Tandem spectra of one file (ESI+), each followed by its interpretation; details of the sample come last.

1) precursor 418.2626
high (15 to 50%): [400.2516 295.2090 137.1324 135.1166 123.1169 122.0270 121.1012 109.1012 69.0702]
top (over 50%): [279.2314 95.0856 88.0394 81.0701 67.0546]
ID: C21H40NO5S+; most likely C21H39NO5S as [M+H]+. No structure assigned. Estimated probability 0.87. Eluted at 4.1 min.
Annotated peaks: m/z 67.0546 C5H7+; m/z 69.0702 C5H9+; m/z 81.0701 C6H9+; m/z 88.0394 C3H6NO2+; m/z 95.0856 C7H11+; m/z 109.1012 C8H13+; m/z 121.1012 C9H13+; m/z 122.0270 C3H8NO2S+; m/z 123.1169 C9H15+; m/z 135.1166 C10H15+; m/z 137.1324 C10H17+; m/z 279.2314 C18H31O2+; m/z 295.2090 C18H31OS+; m/z 400.2516 C21H38NO4S+ (loss of H2O)
Ranked candidates for C21H39NO5S [M+H]+: CCCCCC(O)C(CC=CCCCCCCCC(=O)O)SCC(N)C(=O)O (in silico), p=0.12; something else, p=0.88

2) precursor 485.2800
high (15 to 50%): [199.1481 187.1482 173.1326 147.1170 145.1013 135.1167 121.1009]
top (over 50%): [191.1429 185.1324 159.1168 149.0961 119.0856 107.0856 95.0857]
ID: Small ions: 173.1326 C13H17+, 159.1168 C12H15+, 147.1170 C11H15+, 145.1013 C11H13+, 135.1167 C10H15+, 121.1009 C9H13+, 119.0856 C9H11+, 107.0856 C8H11+, 95.0857 C7H11+. Formula candidates: C31H37N2O3+ (score 0.14, explains 96%). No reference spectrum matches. Eluted at 4.6 min.

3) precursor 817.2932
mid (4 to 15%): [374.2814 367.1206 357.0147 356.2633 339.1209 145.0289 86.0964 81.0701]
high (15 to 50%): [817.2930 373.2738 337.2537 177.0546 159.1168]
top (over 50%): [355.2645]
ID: Best ion formula, uncertain: C44H46N2NaO12+. Another ion of the same compound would help confirm this. Estimated probability 0.68. Eluted at 3.9 min.
Annotated peaks: m/z 81.0701 C6H9+; m/z 86.0964 C5H12N+; m/z 145.0289 C9H5O2+; m/z 159.1168 C12H15+; m/z 177.0546 C10H9O3+; m/z 337.2537 C24H33O+; m/z 355.2645 C24H35O2+; m/z 817.2930 C44H46N2NaO12+ (precursor)

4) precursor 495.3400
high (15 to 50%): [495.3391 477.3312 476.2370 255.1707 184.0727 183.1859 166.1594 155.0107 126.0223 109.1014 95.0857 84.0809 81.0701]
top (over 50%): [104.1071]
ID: Mass differences fit H2O to 477.3312. Small ions: 166.1594 C11H20N+, 109.1014 C8H13+, 104.1071 C5H14NO+, 95.0857 C7H11+, 84.0809 C5H10N+, 81.0701 C6H9+. Formula: undetermined. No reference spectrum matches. Eluted at 4.4 min.

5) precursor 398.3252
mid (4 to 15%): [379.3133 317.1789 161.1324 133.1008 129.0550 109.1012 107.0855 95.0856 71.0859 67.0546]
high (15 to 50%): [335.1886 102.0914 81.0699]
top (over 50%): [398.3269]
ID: Best ion formula, uncertain: C23H44NO4+. A better scan would help confirm this. Estimated probability 0.72. Eluted at 4.3 min.
Annotated peaks: m/z 67.0546 C5H7+; m/z 71.0859 C5H11+; m/z 81.0699 C6H9+; m/z 95.0856 C7H11+; m/z 102.0914 C5H12NO+; m/z 107.0855 C8H11+; m/z 109.1012 C8H13+; m/z 129.0550 C6H9O3+; m/z 133.1008 C10H13+; m/z 161.1324 C12H17+; m/z 398.3269 C23H44NO4+ (precursor)

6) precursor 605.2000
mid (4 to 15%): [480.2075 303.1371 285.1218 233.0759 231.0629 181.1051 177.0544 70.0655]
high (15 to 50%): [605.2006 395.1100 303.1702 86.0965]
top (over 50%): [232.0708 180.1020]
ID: Small ions: 86.0965 C5H12N+, 70.0655 C4H8N+. Formula: undetermined. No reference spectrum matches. Eluted at 3.8 min.

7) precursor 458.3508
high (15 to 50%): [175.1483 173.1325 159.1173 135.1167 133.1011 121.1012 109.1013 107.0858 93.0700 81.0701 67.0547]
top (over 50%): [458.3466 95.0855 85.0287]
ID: Tentatively the lipid CAR 18:1;O2 (C25H47NO6, [M+H]+). A better scan would help confirm this. Estimated probability 0.62. Eluted at 3.8 min.
Annotated peaks: m/z 67.0547 C5H7+; m/z 81.0701 C6H9+; m/z 85.0287 C4H5O2+; m/z 93.0700 C7H9+; m/z 95.0855 C7H11+; m/z 107.0858 C8H11+; m/z 109.1013 C8H13+; m/z 121.1012 C9H13+; m/z 133.1011 C10H13+; m/z 135.1167 C10H15+; m/z 159.1173 C12H15+; m/z 173.1325 C13H17+; m/z 175.1483 C13H19+; m/z 458.3466 C25H48NO6+ (precursor)

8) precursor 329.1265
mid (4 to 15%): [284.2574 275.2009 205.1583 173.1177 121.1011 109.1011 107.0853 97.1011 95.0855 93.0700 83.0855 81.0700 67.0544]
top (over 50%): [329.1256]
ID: Small ions: 173.1177 C9H17O3+, 121.1011 C9H13+, 109.1011 C8H13+, 107.0853 C8H11+, 97.1011 C7H13+, 95.0855 C7H11+, 93.0700 C7H9+, 83.0855 C6H11+, 81.0700 C6H9+, 67.0544 C5H7+. Formula: undetermined. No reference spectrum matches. Eluted at 3.8 min.

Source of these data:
Source: Mus musculus
Acquired on: Q Exactive
Preparation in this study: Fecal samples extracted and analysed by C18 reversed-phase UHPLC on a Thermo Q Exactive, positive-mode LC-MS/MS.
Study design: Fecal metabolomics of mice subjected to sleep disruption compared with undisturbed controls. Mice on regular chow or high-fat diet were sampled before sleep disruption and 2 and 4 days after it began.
Sample: method: C18 RP UHPLC, Q Exactive, positive mode; medium: regular chow diet; material: feces; treatment: control (no sleep disruption); strain: C57BL/6N; latitude and longitude as deposited: 42.06 N, 87.67 W; time: day 4 of sleep disruption
Title: ONR MouseStudy
